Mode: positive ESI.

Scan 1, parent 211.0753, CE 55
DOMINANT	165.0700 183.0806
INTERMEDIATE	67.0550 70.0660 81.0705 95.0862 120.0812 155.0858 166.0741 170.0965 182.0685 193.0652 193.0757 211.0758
Mass differences fit H2O to 193.0652, CO to 183.0806, CH2O2 to 165.0700. Small ions: 155.0858 C12H11+, 120.0812 C8H10N+, 81.0705 C6H9+. Possible markers: 120.0812 (phenylalanine immonium). Eluted at 12.9 min.

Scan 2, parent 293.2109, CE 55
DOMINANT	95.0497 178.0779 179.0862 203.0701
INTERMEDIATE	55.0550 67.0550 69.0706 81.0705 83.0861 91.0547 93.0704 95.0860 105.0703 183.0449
Ion C18H29O3+, likely [M+H]+ of C18H28O3; structure open. (p = 0.74). Eluted at 12.5 min.
Assigned peaks: 105.0703 = C8H9+ (C10H20O3 lost) | 95.0860 = C7H11+ (C11H18O3 lost) | 95.0497 = C6H7O+ (C12H22O2 lost) | 93.0704 = C7H9+ | 91.0547 = C7H7+ | 83.0861 = C6H11+ | 81.0705 = C6H9+ | 69.0706 = C5H9+ | 67.0550 = C5H7+ | 55.0550 = C4H7+

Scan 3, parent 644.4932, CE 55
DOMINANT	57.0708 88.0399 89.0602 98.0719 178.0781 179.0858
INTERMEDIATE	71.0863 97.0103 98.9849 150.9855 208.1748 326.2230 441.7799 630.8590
Small ions: 98.0719 C4H8N3+, 89.0602 C4H9O2+, 88.0399 C3H6NO2+. Possible markers: 89.0602 (polyethylene glycol unit). Eluted at 12.4 min.

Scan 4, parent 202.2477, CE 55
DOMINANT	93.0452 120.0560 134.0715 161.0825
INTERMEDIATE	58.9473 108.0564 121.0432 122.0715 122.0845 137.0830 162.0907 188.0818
Unknown. Eluted at 13.6 min.

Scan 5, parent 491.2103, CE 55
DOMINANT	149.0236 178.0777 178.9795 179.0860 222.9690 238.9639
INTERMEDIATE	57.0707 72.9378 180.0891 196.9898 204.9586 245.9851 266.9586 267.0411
Small ions: 149.0236 C8H5O3+. Possible markers: 149.0236 (phthalate). Eluted at 13.4 min.

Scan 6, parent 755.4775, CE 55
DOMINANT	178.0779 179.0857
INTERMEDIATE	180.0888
No confident match or formula. Eluted at 12.9 min.

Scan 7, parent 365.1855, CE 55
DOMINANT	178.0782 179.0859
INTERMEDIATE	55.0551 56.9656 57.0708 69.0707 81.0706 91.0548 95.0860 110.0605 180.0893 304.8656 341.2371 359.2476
Small ions: 110.0605 C6H8NO+, 95.0860 C7H11+, 91.0548 C7H7+, 81.0706 C6H9+. Formula candidates: C22H25N2O3+, score 0.20. Eluted at 12.6 min.

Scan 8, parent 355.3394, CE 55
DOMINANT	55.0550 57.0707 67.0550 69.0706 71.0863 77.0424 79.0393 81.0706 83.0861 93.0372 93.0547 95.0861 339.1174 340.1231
Small ions: 95.0861 C7H11+, 93.0547 C3H9O3+, 83.0861 C6H11+, 81.0706 C6H9+, 79.0393 C2H7O3+, 71.0863 C5H11+, 69.0706 C5H9+, 67.0550 C5H7+. Eluted at 13.5 min.

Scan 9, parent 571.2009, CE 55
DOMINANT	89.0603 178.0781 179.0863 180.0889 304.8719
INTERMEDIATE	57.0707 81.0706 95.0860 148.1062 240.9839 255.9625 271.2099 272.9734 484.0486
Small ions: 95.0860 C7H11+, 89.0603 C4H9O2+, 81.0706 C6H9+. Possible markers: 89.0603 (polyethylene glycol unit). The spectrum may be mixed. Eluted at 13.1 min.

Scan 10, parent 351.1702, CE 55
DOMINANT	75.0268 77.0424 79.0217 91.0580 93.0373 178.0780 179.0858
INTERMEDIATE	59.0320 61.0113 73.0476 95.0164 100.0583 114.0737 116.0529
Formula candidates: C13H27N4O5S+, score 0.09. Eluted at 13.5 min.

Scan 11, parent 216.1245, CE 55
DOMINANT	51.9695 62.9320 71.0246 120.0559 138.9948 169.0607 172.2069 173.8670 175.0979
The ion is C11H14N5+. Another ion of the same compound would help confirm this. Some main peaks are unassigned, so the spectrum may be mixed. Eluted at 14.2 min.

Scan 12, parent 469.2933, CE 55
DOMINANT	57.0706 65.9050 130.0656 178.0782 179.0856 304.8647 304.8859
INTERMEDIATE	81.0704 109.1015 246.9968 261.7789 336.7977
Best ion formula, uncertain: C24H46KO6+. Another ion of the same compound would help confirm this. Some main peaks are unassigned, so the spectrum may be mixed. Eluted at 13.2 min.

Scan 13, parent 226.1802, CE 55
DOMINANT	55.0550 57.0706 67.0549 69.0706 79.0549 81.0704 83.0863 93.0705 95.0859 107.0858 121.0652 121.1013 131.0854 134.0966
The ion is C13H24NO2+. (p = 1.00). Eluted at 13.2 min.
Assigned peaks: 131.0854 = C10H11+ (C3H13NO2 lost) | 121.1013 = C9H13+ (C4H11NO2 lost) | 121.0652 = C8H9O+ (C5H15NO lost) | 107.0858 = C8H11+ (C5H13NO2 lost) | 95.0859 = C7H11+ (C6H13NO2 lost) | 93.0705 = C7H9+ (C6H15NO2 lost) | 83.0863 = C6H11+ (C7H13NO2 lost) | 81.0704 = C6H9+ (C7H15NO2 lost) | 79.0549 = C6H7+ (C7H17NO2 lost) | 69.0706 = C5H9+ (C8H15NO2 lost) | 67.0549 = C5H7+ (C8H17NO2 lost) | 57.0706 = C4H9+ (C9H15NO2 lost) | 55.0550 = C4H7+ (C9H17NO2 lost)

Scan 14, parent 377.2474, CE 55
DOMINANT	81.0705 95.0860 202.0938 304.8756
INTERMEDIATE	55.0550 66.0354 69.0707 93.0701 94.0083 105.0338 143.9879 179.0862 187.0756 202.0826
Small ions: 95.0860 C7H11+, 93.0701 C7H9+, 81.0705 C6H9+. Eluted at 14.2 min.

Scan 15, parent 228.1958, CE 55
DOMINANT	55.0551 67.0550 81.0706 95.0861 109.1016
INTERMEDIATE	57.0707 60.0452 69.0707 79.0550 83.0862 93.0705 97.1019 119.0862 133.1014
Ion C13H26NO2+, likely [M+H]+ of C13H25NO2; structure open. (p = 0.82). Eluted at 12.5 min.
Assigned peaks: 133.1014 = C10H13+ (C3H13NO2 lost) | 119.0862 = C9H11+ (C4H15NO2 lost) | 109.1016 = C8H13+ (C5H13NO2 lost) | 97.1019 = C7H13+ (C6H13NO2 lost) | 95.0861 = C7H11+ (C6H15NO2 lost) | 93.0705 = C7H9+ (C6H17NO2 lost) | 83.0862 = C6H11+ (C7H15NO2 lost) | 81.0706 = C6H9+ (C7H17NO2 lost) | 79.0550 = C6H7+ (C7H19NO2 lost) | 69.0707 = C5H9+ (C8H17NO2 lost) | 67.0550 = C5H7+ (C8H19NO2 lost) | 60.0452 = C2H6NO+ (C11H20O lost) | 57.0707 = C4H9+ (C9H17NO2 lost) | 55.0551 = C4H7+ (C9H19NO2 lost)

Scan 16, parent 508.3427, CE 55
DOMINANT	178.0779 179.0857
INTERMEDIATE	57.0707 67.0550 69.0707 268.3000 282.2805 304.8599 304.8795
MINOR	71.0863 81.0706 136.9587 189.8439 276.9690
Unknown. Eluted at 13.8 min.

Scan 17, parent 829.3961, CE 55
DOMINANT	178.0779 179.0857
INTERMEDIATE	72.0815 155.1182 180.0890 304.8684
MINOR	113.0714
Small ions: 155.1182 C8H15N2O+, 72.0815 C4H10N+. Eluted at 14.1 min.

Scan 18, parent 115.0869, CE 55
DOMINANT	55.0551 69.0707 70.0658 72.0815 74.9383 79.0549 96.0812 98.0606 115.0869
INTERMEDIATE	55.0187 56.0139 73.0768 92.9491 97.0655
Ion C5H11N2O+, likely [M+H]+ of C5H10N2O; structure open. (p = 0.87). Eluted at 12.4 min.
Assigned peaks: 115.0869 = C5H11N2O+ (precursor) | 98.0606 = C5H8NO+ (NH3 lost) | 73.0768 = C3H9N2+ (C2H2O lost) | 72.0815 = C4H10N+ (HNCO lost) | 70.0658 = C4H8N+ (CH3NO lost) | 56.0139 = C2H2NO+ (C3H9N lost) | 55.0551 = C4H7+ (CH4N2O lost) | 55.0187 = C3H3O+ (C2H8N2 lost)
Chance of each structure for C5H10N2O [M+H]+: pyrrolidine-1-carboxamide, NC(=O)N1CCCC1, p=0.43 | 1,3-diazepan-2-one, O=C1NCCCCN1, p=0.04 | something else, p=0.53

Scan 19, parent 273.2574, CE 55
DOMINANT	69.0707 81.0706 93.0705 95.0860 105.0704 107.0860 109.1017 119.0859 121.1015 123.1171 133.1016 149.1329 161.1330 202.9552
The ion is C20H33+. (p = 1.00). Eluted at 14.2 min.
Assigned peaks: 161.1330 = C12H17+ (C8H16 lost) | 149.1329 = C11H17+ (C9H16 lost) | 133.1016 = C10H13+ (C10H20 lost) | 123.1171 = C9H15+ (C11H18 lost) | 121.1015 = C9H13+ (C11H20 lost) | 119.0859 = C9H11+ (C11H22 lost) | 109.1017 = C8H13+ (C12H20 lost) | 107.0860 = C8H11+ (C12H22 lost) | 105.0704 = C8H9+ (C12H24 lost) | 95.0860 = C7H11+ (C13H22 lost) | 93.0705 = C7H9+ (C13H24 lost) | 81.0706 = C6H9+ (C14H24 lost) | 69.0707 = C5H9+

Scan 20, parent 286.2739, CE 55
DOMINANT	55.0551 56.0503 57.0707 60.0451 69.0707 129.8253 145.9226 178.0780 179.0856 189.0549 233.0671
Best ion formula, uncertain: C17H36NO2+. (p = 0.80). Eluted at 13.2 min.
Assigned peaks: 69.0707 = C5H9+ | 57.0707 = C4H9+ | 55.0551 = C4H7+

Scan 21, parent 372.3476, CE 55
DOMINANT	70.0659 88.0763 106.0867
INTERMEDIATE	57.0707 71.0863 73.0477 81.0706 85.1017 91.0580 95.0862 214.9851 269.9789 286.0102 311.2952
Ion C22H46NO3+, likely [M+H]+ of C22H45NO3; structure open. Likely class: Fatty Acyls. (p = 0.85). Eluted at 14.2 min.
Assigned peaks: 311.2952 = C20H39O2+ (C2H7NO lost) | 106.0867 = C4H12NO2+ | 95.0862 = C7H11+ | 88.0763 = C4H10NO+ | 85.1017 = C6H13+ | 81.0706 = C6H9+ | 71.0863 = C5H11+ | 70.0659 = C4H8N+ | 57.0707 = C4H9+
Chance of each structure for C22H45NO3 [M+H]+: N,N-bis(2-hydroxyethyl)octadecanamide, CCCCCCCCCCCCCCCCCC(=O)N(CCO)CCO, p=0.30 | 2-(2-hydroxyethylamino)ethyl octadecanoate, CCCCCCCCCCCCCCCCCC(=O)OCCNCCO, p=0.07 | something else, p=0.63

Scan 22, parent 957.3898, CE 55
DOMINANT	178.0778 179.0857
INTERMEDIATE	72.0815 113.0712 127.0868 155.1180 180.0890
Small ions: 127.0868 C6H11N2O+, 113.0712 C5H9N2O+, 72.0815 C4H10N+. Eluted at 13.1 min.

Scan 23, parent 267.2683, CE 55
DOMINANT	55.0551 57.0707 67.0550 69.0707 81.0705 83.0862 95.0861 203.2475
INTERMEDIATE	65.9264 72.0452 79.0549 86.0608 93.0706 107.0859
Ion C18H35O+, likely [M+H]+ of C18H34O; structure open. (p = 0.90). Eluted at 12.8 min.
Assigned peaks: 107.0859 = C8H11+ (C10H24O lost) | 95.0861 = C7H11+ (C11H24O lost) | 93.0706 = C7H9+ (C11H26O lost) | 83.0862 = C6H11+ (C12H24O lost) | 81.0705 = C6H9+ (C12H26O lost) | 79.0549 = C6H7+ (C12H28O lost) | 69.0707 = C5H9+ (C13H26O lost) | 67.0550 = C5H7+ | 57.0707 = C4H9+ | 55.0551 = C4H7+

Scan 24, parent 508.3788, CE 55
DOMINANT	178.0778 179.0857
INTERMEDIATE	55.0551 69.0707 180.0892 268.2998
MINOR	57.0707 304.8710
Best ion formula, uncertain: C33H50NO3+. (p = 0.78). Eluted at 13.5 min.
Assigned peaks: 179.0857 = C14H11+ | 178.0778 = C14H10+• | 69.0707 = C5H9+ | 57.0707 = C4H9+ | 55.0551 = C4H7+

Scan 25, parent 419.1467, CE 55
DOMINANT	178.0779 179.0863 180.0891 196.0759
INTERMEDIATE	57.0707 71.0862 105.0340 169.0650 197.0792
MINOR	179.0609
Ion C28H20NO3+, likely [M+H]+ of C28H19NO3; structure open. What was isolated is the M+1 isotope of that ion. (p = 0.76). Eluted at 13.5 min.

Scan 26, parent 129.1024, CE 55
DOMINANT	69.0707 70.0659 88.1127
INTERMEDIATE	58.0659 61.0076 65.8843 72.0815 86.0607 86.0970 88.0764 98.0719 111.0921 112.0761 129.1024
The ion is C6H13N2O+. (p = 1.00). Eluted at 13.6 min.
Assigned peaks: 129.1024 = C6H13N2O+ (precursor) | 112.0761 = C6H10NO+ (NH3 lost) | 111.0921 = C6H11N2+ (H2O lost) | 88.0764 = C4H10NO+ (C2H3N lost) | 86.0970 = C5H12N+ (HNCO lost) | 86.0607 = C4H8NO+ (C2H5N lost) | 72.0815 = C4H10N+ (C2H3NO lost) | 70.0659 = C4H8N+ (C2H5NO lost) | 69.0707 = C5H9+ (CH4N2O lost) | 58.0659 = C3H8N+ (C3H5NO lost)
Chance of each structure for C6H12N2O [M+H]+: 5-isocyanatopentan-1-amine, NCCCCCN=C=O, p=0.34 | piperidine-1-carboxamide, NC(=O)N1CCCCC1, p=0.05 | 1,3-diazocan-2-one, O=C1NCCCCCN1, p=0.04 | something else, p=0.57

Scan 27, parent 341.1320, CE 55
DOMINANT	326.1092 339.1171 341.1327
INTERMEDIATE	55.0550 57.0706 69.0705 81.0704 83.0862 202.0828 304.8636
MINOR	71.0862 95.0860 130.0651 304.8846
Small ions: 130.0651 C9H8N+, 95.0860 C7H11+, 83.0862 C6H11+, 81.0704 C6H9+, 71.0862 C5H11+, 69.0705 C5H9+. Eluted at 14.0 min.

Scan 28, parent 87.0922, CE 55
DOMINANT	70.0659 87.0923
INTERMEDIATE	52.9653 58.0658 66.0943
Ion C4H11N2+, likely [M+H]+ of C4H10N2; structure open. (p = 0.83). Eluted at 13.5 min.
Assigned peaks: 87.0923 = C4H11N2+ (precursor) | 70.0659 = C4H8N+ (NH3 lost) | 58.0658 = C3H8N+ (CH3N lost)
Chance of each structure for C4H10N2 [M+H]+: 2-methylprop-1-ene-1,1-diamine, CC(C)=C(N)N, p=0.11 | 1-imino-2-methylpropan-2-amine, CC(C)(N)C=N, p=0.04 | but-3-ene-1,1-diamine, C=CCC(N)N, p=0.04 | 2-(methylideneamino)propan-2-amine, C=NC(C)(C)N, p=0.04 | pyrrolidin-3-amine, NC1CCNC1, p=0.03 | something else, p=0.74

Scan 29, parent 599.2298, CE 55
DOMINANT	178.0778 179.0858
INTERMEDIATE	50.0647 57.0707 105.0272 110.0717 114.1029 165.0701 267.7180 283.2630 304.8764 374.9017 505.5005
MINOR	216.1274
Small ions: 114.1029 C5H12N3+, 110.0717 C5H8N3+. Eluted at 12.6 min.

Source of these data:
Source: Bacteroides thetaiotaomicron
Acquired on: Thermo Q-Exactive HF
Study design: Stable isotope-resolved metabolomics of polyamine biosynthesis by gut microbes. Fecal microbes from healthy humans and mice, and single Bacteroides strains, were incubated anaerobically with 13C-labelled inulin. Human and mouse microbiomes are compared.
Sample metadata: method: Fmoc-derivatization-LC-HRMS; time: 24 h; treatment: 13C-labelled inulin tracer; material: microbial cells; strain: ATCC 29148
Study: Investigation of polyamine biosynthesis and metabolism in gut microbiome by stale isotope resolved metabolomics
